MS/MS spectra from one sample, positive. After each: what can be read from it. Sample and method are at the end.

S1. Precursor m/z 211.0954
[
105.035=0.20 <C7H5O+ benzoyl>
149.021=0.07
149.060=1.00 <C9H9O2+ (piece *CCOC(=O)c1ccccc1)>
149.105=0.02
165.136=0.06
193.035=0.09
197.026=0.07
211.096=0.34 <precursor>
]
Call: [M+H]+ of C11H14O4, probably 2-(2-Hydroxyethoxy)ethyl benzoate, O=C(OCCOCCO)c1ccccc1. Likely class: Benzene and substituted derivatives. Estimated probability 0.73. Retention 312 s.
Ranked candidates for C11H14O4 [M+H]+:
- 2-(2-Hydroxyethoxy)ethyl benzoate, O=C(OCCOCCO)c1ccccc1 (0.73)
- something else (0.27)

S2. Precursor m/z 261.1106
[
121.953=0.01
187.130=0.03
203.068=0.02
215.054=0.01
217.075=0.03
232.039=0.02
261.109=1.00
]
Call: Tentative composition C13H18NaO4+. Another ion of the same compound would help confirm this. Retention 313 s.

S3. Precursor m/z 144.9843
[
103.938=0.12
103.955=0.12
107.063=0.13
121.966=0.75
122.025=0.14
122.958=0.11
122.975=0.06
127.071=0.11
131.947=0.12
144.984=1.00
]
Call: Tentative composition C5H2N2NaS+. This scan alone may not settle the call. Some main peaks are unassigned, so the spectrum may be mixed. Retention 316 s.

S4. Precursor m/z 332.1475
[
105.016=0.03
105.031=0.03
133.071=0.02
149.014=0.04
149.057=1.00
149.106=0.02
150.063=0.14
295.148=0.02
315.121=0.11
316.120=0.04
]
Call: Tentative composition C18H22NO5+. This scan alone may not settle the call. Some main peaks are unassigned, so the spectrum may be mixed. Retention 324 s.

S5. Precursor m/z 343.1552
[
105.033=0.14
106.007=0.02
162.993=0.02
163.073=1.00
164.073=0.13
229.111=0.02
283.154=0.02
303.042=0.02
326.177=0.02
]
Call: Tentative composition C20H23O5+. This scan alone may not settle the call. Some main peaks are unassigned, so the spectrum may be mixed. Retention 327 s.

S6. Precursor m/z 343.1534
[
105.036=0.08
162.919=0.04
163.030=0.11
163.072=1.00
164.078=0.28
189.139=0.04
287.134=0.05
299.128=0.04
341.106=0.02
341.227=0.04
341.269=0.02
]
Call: Composition C20H23O5+; not identified further. This scan alone may not settle the call. Some main peaks are unassigned, so the spectrum may be mixed. Retention 347 s.

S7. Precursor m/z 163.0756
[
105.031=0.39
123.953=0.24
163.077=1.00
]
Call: Composition C10H11O2+; not identified further. This scan alone may not settle the call. Retention 351 s.

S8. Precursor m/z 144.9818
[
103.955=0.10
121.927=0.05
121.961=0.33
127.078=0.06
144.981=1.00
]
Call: Composition C5H2N2NaS+; not identified further. This scan alone may not settle the call. Retention 356 s.

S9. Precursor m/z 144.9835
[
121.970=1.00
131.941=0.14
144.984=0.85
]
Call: Composition C5H2N2NaS+; not identified further. This scan alone may not settle the call. Some main peaks are unassigned, so the spectrum may be mixed. Retention 359 s.

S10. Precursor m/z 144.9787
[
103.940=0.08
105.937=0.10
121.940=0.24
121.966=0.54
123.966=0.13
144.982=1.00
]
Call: Likely inorganic or metal-containing ion. This scan alone may not settle the call. Estimated probability 0.69. Retention 381 s.

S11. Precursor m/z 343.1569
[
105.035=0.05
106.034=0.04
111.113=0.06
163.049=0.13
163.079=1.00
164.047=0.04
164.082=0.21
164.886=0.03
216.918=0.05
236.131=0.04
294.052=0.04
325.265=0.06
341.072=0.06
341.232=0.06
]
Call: Tentative composition C20H23O5+. This scan alone may not settle the call. Some main peaks are unassigned, so the spectrum may be mixed. Retention 386 s.

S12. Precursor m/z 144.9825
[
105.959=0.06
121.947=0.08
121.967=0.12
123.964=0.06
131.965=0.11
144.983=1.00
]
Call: Tentative composition C5H2N2NaS+. This scan alone may not settle the call. Retention 416 s.

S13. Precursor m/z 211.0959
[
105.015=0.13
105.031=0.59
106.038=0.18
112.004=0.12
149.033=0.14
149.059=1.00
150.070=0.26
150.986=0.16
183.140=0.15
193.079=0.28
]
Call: Composition C11H15O4+; not identified further. This scan alone may not settle the call. Some main peaks are unassigned, so the spectrum may be mixed. Retention 430 s.

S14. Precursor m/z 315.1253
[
90.977=0.07
105.004=0.05
125.929=0.08
131.080=0.07
149.020=0.07
149.058=1.00 <C9H9O2+>
150.066=0.08
211.018=0.02
213.128=0.05 <C15H17O+>
249.149=0.04
297.158=0.04
315.125=0.11 <precursor>
]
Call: [M+H]+ of C18H18O5; best candidate, uncertain: Diethylene glycol dibenzoate, O=C(OCCOCCOC(=O)c1ccccc1)c1ccccc1. This scan alone may not settle the call. Estimated probability 0.66. Retention 446 s.
Ranked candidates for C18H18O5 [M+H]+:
- Diethylene glycol dibenzoate, O=C(OCCOCCOC(=O)c1ccccc1)c1ccccc1 (0.66)
- something else (0.34)

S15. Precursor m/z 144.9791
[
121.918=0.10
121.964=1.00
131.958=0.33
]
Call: Likely inorganic or metal-containing ion. Estimated probability 0.80. Retention 451 s.

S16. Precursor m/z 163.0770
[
105.011=0.07
105.034=0.38 <C7H5O+ loss of C3H6O>
105.074=0.17
163.075=1.00 <precursor>
]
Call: Composition C10H11O2+; not identified further. This scan alone may not settle the call. Estimated probability 0.95. Retention 463 s.
Ranked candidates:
- Allyl benzoate, C=CCOC(=O)c1ccccc1 as [M+H]+ (0.19)
- Benzoylacetone, CC(=O)CC(=O)c1ccccc1 as [M+H]+ (0.12)
- 3-hydroxypropyl benzoate, O=C(OCCCO)c1ccccc1 as [M+H-H2O]+ (0.04)
- something else (0.65)

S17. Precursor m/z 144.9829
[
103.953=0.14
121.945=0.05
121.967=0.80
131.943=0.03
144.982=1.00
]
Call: Tentative composition C5H2N2NaS+. This scan alone may not settle the call. Retention 494 s.

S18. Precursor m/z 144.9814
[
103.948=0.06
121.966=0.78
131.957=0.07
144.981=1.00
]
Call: Tentative composition C2H7ClO3P+. Retention 495 s.

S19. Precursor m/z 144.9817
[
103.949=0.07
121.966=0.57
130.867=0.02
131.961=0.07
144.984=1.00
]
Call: Likely inorganic or metal-containing ion. Estimated probability 0.80. Retention 525 s.

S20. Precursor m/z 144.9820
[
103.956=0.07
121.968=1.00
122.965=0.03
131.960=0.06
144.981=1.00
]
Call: Reads as chromium adduct ion (CrC2H7NO3+). Estimated probability 0.86. Retention 557 s.

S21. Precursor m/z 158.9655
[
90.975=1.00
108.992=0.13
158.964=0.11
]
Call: Reads as salt cluster ion (C2H2O4Na3+). This scan alone may not settle the call. Estimated probability 0.91. Retention 586 s.

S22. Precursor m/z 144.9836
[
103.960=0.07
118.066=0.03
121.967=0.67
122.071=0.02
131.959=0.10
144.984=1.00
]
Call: Composition C5H2N2NaS+; not identified further. This scan alone may not settle the call. Retention 589 s.

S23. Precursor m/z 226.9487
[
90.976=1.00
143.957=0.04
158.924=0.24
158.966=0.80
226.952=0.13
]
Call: Likely inorganic or metal-containing ion. Estimated probability 0.80. Retention 589 s.

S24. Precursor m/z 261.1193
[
90.978=0.10 <C3NaO2+>
221.091=0.03
259.256=0.02
261.118=1.00 <precursor>
]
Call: Tentative composition C12H18N2NaO3+. Estimated probability 0.54. Retention 592 s.

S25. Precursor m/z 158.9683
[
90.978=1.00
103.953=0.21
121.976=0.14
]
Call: Tentative composition C6NaO4+. Estimated probability 0.54. Retention 596 s.

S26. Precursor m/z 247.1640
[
99.987=0.13
124.086=1.00 <C6H10N3+>
125.068=0.11
125.090=0.23
152.948=0.14
189.119=0.11
190.124=0.09
206.138=0.11 <C10H16N5+ loss of C2H3N>
214.995=0.14
218.871=0.20
218.917=0.11
222.967=0.10
240.922=0.10
247.163=0.28
]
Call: Tentative composition C12H19N6+. This scan alone may not settle the call. Estimated probability 0.85. Retention 599 s.

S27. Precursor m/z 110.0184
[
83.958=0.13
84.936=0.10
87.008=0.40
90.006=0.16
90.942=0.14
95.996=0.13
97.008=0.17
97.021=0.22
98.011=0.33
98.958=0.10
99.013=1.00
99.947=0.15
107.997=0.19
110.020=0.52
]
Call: Reads as magnesium adduct ion (MgC2H7O2Na+). This scan alone may not settle the call. Estimated probability 0.80. Retention 599 s.

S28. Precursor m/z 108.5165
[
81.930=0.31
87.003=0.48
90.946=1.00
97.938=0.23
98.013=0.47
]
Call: Likely inorganic or metal-containing ion. This scan alone may not settle the call. Estimated probability 0.76. Retention 600 s.

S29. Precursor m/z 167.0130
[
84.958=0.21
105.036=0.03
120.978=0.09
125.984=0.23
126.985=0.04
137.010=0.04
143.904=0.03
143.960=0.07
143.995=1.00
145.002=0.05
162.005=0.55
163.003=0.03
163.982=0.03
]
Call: Reads as calcium adduct ion (CaC5H7N2O2+). Estimated probability 0.86. Retention 600 s.

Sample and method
Acquired on: maXis
This injection: method: reverse phase C18, positive ESI, maXis II; run type: blank
Study: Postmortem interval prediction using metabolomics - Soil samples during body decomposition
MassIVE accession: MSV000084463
